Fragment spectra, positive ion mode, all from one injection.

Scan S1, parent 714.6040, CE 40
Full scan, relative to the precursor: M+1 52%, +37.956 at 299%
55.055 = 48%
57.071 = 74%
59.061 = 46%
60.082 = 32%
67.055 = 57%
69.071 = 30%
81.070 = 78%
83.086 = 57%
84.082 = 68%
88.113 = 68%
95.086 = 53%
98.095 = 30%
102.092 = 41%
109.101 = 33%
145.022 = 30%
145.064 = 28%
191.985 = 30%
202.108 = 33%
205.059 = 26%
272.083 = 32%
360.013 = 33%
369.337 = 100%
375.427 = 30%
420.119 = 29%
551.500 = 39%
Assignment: Best ion formula, uncertain: C45H80NO5+. (p = 0.56). Retention time: 13.9 min.
Assigned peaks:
55.055 C4H7+
57.071 C4H9+
67.055 C5H7+
69.071 C5H9+
81.070 C6H9+
83.086 C6H11+
95.086 C7H11+
109.101 C8H13+
145.064 C10H9O+
202.108 C9H16NO4+
369.337 C23H45O3+

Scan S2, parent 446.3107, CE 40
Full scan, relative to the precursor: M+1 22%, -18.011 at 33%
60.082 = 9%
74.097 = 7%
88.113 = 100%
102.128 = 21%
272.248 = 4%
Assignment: Tentative formulas, best first: C23H44NO7+, score 0.82. Under C23H44NO7+: fragments: 102.128 C6H16N+, 88.113 C5H14N+, 74.097 C4H12N+, 60.082 C3H10N+. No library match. Retention time: 14.4 min.

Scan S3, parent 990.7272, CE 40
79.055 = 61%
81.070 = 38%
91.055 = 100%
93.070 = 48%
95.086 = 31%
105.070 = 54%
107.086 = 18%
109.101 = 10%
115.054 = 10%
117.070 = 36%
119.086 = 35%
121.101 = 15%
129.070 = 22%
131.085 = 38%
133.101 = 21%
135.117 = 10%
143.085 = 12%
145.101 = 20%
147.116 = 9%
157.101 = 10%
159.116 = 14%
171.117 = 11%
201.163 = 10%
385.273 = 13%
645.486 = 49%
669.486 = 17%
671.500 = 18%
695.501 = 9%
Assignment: Low-mass fragments fit 171.117 C13H15+, 157.101 C12H13+, 147.116 C11H15+, 145.101 C11H13+, 143.085 C11H11+, 135.117 C10H15+, 133.101 C10H13+, 131.085 C10H11+, 129.070 C10H9+, 121.101 C9H13+, 119.086 C9H11+, 117.070 C9H9+, 115.054 C9H7+, 109.101 C8H13+, 107.086 C8H11+, 105.070 C8H9+, 95.086 C7H11+, 93.070 C7H9+, 91.055 C7H7+, 81.070 C6H9+, 79.055 C6H7+. Possible markers: 91.055 (benzyl or tropylium). Formula: undetermined. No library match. The spectrum may be mixed. Retention time: 14.9 min.

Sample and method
Source: Mus musculus
Acquired on: Thermo Q Exactive Plus Orbitrap
Study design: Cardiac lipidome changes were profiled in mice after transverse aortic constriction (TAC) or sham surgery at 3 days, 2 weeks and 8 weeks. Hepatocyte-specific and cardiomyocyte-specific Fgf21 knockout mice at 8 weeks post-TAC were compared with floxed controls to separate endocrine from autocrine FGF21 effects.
Material: heart
Method: positive ion mode, reversed phase C18
Treatment: sham surgery (control)
Time: 3 days post-surgery
Genotype: Fgf21 floxed control (wild type)
Study: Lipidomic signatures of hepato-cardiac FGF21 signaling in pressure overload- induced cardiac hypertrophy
